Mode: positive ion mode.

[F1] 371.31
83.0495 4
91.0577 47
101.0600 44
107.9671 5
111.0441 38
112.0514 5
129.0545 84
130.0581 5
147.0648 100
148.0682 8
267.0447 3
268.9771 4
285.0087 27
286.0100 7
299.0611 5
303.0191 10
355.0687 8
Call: Low-mass fragments fit 129.0545 C6H9O3+, 111.0441 C6H7O2+, 101.0600 C5H9O2+. No confident formula. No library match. Retention time: 178 s.

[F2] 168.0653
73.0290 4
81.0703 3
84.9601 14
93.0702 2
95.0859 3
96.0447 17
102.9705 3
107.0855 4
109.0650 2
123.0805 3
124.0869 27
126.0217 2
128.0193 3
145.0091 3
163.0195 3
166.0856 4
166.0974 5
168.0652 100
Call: Low-mass fragments fit 109.0650 C7H9O+, 96.0447 C5H6NO+, 93.0702 C7H9+, 81.0703 C6H9+, 73.0290 C3H5O2+. No confident formula. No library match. Retention time: 184 s.

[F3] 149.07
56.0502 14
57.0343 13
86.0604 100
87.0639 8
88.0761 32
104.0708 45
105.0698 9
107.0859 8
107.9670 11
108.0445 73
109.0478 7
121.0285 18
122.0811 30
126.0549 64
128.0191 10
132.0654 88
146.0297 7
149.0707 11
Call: Low-mass fragments fit 132.0654 C5H10NO3+, 108.0445 C6H6NO+, 105.0698 C8H9+, 104.0708 C4H10NO2+, 88.0761 C4H10NO+, 86.0604 C4H8NO+, 56.0502 C3H6N+. No confident formula. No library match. Retention time: 183 s.

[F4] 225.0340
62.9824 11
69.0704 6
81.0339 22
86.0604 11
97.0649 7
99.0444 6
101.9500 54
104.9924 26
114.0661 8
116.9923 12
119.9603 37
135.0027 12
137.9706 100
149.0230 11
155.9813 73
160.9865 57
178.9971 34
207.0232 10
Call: Low-mass fragments fit 99.0444 C5H7O2+, 81.0339 C5H5O+. No confident formula. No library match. Retention time: 180 s.

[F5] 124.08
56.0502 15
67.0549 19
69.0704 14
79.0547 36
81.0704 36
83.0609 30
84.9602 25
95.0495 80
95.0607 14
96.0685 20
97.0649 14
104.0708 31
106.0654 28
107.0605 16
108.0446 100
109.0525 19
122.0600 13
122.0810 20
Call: No confident formula. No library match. Retention time: 186 s.

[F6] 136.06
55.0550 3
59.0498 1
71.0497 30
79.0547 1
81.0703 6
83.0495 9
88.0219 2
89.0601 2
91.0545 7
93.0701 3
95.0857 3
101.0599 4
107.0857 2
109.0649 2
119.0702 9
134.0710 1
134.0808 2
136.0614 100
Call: Low-mass fragments fit 89.0601 C4H9O2+, 83.0495 C5H7O+, 71.0497 C4H7O+. No confident formula. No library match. Retention time: 180 s.

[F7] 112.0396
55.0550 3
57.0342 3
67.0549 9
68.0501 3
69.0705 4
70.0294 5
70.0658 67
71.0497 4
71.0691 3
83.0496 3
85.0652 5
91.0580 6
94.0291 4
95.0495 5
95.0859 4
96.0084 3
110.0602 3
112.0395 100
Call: Low-mass fragments fit 94.0291 C5H4NO+, 70.0294 C3H4NO+. No confident formula. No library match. Retention time: 184 s.

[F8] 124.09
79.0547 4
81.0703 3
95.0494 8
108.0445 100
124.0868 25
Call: Low-mass fragments fit 95.0494 C6H7O+. No confident formula. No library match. Retention time: 181 s.

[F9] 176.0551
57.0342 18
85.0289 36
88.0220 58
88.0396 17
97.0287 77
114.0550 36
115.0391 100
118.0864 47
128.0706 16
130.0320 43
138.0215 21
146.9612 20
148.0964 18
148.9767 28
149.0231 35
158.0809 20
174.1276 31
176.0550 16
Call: Low-mass fragments fit 128.0706 C6H10NO2+, 115.0391 C5H7O3+, 114.0550 C5H8NO2+, 97.0287 C5H5O2+, 88.0396 C3H6NO2+, 85.0289 C4H5O2+. No confident formula. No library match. Retention time: 186 s.

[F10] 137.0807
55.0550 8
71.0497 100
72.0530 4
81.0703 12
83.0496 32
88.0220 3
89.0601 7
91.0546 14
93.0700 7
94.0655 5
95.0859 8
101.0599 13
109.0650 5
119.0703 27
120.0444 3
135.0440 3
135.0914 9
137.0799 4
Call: Low-mass fragments fit 119.0703 C5H11O3+, 94.0655 C6H8N+, 89.0601 C4H9O2+, 71.0497 C4H7O+. No confident formula. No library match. Retention time: 179 s.

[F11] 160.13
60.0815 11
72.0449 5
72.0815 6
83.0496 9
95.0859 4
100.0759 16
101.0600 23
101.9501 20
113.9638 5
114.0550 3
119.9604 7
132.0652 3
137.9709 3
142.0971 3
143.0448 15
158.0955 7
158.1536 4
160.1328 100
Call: No confident formula. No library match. Retention time: 184 s.

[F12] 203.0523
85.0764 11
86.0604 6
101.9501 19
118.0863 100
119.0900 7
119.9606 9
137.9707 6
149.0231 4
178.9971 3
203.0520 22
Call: No confident formula. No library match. Retention time: 178 s.

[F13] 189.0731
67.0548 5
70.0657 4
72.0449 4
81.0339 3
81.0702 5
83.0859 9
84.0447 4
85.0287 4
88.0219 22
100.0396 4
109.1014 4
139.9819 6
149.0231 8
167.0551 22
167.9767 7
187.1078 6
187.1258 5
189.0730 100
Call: Low-mass fragments fit 84.0447 C4H6NO+. No confident formula. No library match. Retention time: 184 s.

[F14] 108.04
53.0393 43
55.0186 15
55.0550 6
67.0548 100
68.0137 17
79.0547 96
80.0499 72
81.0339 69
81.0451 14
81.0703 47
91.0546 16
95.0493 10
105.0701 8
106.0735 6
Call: No confident formula. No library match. Retention time: 182 s.

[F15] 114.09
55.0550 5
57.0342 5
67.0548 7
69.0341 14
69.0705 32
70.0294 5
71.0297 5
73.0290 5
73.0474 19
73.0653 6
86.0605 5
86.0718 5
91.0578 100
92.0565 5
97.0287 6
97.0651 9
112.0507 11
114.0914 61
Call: Low-mass fragments fit 97.0651 C6H9O+, 86.0718 C3H8N3+, 86.0605 C4H8NO+, 73.0653 C4H9O+, 69.0705 C5H9+, 69.0341 C4H5O+, 67.0548 C5H7+. No confident formula. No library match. Retention time: 178 s.

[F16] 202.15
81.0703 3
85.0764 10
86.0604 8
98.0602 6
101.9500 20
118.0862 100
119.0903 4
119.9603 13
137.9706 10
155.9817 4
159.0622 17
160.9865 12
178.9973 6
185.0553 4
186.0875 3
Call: No confident formula. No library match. Retention time: 179 s.

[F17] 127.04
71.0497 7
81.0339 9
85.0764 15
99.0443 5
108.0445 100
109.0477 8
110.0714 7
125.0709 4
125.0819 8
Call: Low-mass fragments fit 81.0339 C5H5O+, 71.0497 C4H7O+. No confident formula. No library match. Retention time: 183 s.

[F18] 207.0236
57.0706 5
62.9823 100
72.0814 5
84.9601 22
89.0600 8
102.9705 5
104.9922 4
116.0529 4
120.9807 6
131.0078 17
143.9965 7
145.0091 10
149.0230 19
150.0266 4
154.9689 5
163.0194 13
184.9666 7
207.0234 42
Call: No confident formula. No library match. Retention time: 182 s.

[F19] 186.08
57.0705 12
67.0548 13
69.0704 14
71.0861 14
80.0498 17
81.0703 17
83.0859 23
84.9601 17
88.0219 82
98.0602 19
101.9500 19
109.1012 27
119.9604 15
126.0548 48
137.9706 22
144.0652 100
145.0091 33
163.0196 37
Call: Low-mass fragments fit 109.1012 C8H13+, 83.0859 C6H11+, 81.0703 C6H9+, 80.0498 C5H6N+, 71.0861 C5H11+, 69.0704 C5H9+, 67.0548 C5H7+, 57.0705 C4H9+. No confident formula. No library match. Retention time: 183 s.

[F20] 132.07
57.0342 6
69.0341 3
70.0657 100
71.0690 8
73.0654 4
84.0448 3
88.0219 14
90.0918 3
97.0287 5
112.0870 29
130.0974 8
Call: No confident formula. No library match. Retention time: 184 s.

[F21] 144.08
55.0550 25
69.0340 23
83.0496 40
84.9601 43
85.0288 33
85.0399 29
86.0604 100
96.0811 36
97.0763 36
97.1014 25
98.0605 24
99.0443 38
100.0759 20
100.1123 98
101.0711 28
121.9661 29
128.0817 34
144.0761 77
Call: Low-mass fragments fit 99.0443 C5H7O2+, 96.0811 C6H10N+, 85.0288 C4H5O2+, 83.0496 C5H7O+, 69.0340 C4H5O+. No confident formula. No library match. Retention time: 181 s.

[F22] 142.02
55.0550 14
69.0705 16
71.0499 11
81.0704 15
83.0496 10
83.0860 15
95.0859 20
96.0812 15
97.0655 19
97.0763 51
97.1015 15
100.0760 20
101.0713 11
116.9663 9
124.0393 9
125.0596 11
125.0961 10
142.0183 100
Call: No confident formula. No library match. Retention time: 186 s.

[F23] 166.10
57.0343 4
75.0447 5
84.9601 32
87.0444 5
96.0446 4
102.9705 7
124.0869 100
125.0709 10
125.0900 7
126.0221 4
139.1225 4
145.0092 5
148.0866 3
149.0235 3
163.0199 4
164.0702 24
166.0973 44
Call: No confident formula. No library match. Retention time: 185 s.

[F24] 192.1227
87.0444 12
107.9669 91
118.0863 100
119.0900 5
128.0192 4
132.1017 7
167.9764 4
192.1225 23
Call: Low-mass fragments fit 118.0863 C5H12NO2+, 87.0444 C4H7O2+. No confident formula. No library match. Retention time: 180 s.

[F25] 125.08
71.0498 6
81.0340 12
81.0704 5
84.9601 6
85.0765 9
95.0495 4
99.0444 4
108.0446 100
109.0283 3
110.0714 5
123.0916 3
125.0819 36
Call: No confident formula. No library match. Retention time: 185 s.

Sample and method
Organism: Nostoc punctiforme
Mass spectrometer: Q Exactive
Preparation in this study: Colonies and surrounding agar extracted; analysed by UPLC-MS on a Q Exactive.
Extract: colony and surrounding agar
Strain: ATCC 29133 (PCC 73102)
Genotype: pks2 knockout
Medium: BG11 agar (with nitrogen)
Title: Nostoc punctiforme ATCC 29133
